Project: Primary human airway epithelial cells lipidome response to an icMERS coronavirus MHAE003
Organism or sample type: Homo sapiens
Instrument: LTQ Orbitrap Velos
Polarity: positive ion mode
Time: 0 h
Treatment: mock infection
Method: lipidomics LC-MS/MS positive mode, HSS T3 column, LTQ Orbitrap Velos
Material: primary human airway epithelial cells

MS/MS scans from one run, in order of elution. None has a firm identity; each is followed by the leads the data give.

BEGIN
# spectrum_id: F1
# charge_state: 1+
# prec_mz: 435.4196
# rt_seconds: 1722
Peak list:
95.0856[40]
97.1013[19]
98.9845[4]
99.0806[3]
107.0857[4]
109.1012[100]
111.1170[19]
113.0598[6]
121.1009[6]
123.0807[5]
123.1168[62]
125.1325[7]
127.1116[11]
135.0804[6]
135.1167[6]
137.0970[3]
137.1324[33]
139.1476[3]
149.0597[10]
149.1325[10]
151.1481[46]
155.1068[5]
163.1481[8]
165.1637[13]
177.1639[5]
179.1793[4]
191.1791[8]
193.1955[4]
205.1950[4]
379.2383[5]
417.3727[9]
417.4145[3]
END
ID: Candidate ion formulas, none certain: C29H55O2+ (score 0.70, explains 96%). Assuming C29H55O2+: peaks explained: 205.1950 C15H25+, 191.1791 C14H23+, 177.1639 C13H21+, 165.1637 C12H21+, 163.1481 C12H19+, 155.1068 C9H15O2+, 151.1481 C11H19+, 149.1325 C11H17+, 137.1324 C10H17+, 135.1167 C10H15+, 135.0804 C9H11O+, 127.1116 C8H15O+, 125.1325 C9H17+, 123.1168 C9H15+, 123.0807 C8H11O+, 121.1009 C9H13+, 113.0598 C6H9O2+, 111.1170 C8H15+, 109.1012 C8H13+, 97.1013 C7H13+, 95.0856 C7H11+. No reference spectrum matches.

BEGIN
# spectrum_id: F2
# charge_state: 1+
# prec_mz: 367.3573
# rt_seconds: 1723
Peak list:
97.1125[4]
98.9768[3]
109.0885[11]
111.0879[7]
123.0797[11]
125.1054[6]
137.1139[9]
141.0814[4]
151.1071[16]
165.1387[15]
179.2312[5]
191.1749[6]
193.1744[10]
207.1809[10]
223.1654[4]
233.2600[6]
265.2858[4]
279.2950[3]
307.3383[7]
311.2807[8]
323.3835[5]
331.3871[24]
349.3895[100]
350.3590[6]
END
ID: Ion formula C24H47O2+; adduct and structure open. A better scan would help confirm this. Some main peaks are unassigned, so the spectrum may be mixed.

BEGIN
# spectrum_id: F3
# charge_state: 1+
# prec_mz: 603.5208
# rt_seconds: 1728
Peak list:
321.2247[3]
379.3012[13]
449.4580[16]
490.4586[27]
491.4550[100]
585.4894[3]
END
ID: Reads as inorganic or metal-containing ion. A better scan would help confirm this.

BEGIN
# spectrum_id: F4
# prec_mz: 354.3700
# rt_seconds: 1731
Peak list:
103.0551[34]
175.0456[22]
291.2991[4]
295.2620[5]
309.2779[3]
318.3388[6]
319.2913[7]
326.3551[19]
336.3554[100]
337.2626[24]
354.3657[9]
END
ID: Best ion formula, uncertain: C23H48NO+. A better scan would help confirm this.

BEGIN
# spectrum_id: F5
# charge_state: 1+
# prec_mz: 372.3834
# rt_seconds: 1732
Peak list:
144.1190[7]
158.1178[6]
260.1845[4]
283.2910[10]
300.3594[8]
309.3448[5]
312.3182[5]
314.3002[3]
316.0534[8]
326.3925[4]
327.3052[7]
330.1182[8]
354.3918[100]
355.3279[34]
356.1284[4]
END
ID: Best ion formula, uncertain: C23H50NO2+. A better scan would help confirm this.

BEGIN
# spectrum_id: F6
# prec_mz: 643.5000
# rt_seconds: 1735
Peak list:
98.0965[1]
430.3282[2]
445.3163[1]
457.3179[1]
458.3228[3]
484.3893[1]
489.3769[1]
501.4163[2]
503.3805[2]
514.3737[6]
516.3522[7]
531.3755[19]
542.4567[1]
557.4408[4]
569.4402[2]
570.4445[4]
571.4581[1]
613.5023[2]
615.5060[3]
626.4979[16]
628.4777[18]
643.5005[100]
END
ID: Reads as inorganic or metal-containing ion. A better scan would help confirm this.

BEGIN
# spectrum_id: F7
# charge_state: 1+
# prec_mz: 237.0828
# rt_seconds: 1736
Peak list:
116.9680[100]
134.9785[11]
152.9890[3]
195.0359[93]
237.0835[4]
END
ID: Likely calcium adduct ion: CaC8H21O3S+.

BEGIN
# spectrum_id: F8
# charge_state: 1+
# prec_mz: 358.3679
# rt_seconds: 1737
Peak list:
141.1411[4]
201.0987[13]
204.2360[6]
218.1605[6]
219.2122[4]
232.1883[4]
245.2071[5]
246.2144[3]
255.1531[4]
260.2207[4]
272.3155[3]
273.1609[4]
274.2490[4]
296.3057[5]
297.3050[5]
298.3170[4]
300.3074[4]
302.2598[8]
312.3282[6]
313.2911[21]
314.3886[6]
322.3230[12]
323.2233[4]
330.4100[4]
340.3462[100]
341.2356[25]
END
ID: Best ion formula, uncertain: C22H48NO2+.

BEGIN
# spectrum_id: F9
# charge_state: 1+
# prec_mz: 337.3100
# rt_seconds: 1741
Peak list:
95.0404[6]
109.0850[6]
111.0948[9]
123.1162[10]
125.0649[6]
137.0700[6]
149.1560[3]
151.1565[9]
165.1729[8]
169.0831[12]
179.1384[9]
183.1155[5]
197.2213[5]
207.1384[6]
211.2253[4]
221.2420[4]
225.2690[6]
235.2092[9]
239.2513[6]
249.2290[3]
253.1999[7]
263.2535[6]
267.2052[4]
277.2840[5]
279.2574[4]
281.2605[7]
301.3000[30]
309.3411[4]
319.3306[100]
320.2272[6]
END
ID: Ion formula C22H41O2+; adduct and structure open. A better scan would help confirm this. Some main peaks are unassigned, so the spectrum may be mixed.

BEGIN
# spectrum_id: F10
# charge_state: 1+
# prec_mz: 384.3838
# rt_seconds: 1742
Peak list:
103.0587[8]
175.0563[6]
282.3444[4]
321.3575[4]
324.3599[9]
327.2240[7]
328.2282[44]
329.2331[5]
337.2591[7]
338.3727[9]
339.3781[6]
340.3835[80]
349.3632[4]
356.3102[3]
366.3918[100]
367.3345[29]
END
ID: Best ion formula, uncertain: C24H50NO2+. Some main peaks are unassigned, so the spectrum may be mixed.

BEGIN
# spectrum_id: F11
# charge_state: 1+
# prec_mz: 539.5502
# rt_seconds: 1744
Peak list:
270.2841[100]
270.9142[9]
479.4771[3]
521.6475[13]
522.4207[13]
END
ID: Best ion formula, uncertain: C34H71N2O2+. A better scan would help confirm this. Some main peaks are unassigned, so the spectrum may be mixed.

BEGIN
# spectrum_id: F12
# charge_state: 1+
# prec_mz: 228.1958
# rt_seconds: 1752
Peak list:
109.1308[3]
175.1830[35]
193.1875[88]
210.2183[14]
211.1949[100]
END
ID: Best ion formula, uncertain: C13H26NO2+. Some main peaks are unassigned, so the spectrum may be mixed.

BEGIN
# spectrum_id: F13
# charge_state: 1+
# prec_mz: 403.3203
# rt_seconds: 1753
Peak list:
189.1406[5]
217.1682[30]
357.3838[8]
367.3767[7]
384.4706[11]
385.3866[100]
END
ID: Best ion formula, uncertain: C26H43O3+. A better scan would help confirm this. Some main peaks are unassigned, so the spectrum may be mixed.

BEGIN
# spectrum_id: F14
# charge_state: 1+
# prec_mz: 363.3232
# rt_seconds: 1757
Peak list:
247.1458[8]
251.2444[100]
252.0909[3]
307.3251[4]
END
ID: Best ion formula, uncertain: C22H44NaO2+. Another ion of the same compound would help confirm this. Some main peaks are unassigned, so the spectrum may be mixed.

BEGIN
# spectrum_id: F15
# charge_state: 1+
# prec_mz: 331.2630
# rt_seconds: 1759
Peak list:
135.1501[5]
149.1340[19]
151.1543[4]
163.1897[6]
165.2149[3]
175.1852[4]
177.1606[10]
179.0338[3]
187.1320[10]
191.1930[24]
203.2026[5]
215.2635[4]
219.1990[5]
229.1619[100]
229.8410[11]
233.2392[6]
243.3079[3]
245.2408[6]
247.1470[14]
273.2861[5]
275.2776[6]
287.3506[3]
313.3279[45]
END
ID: Best ion formula, uncertain: C22H35O2+. Some main peaks are unassigned, so the spectrum may be mixed.
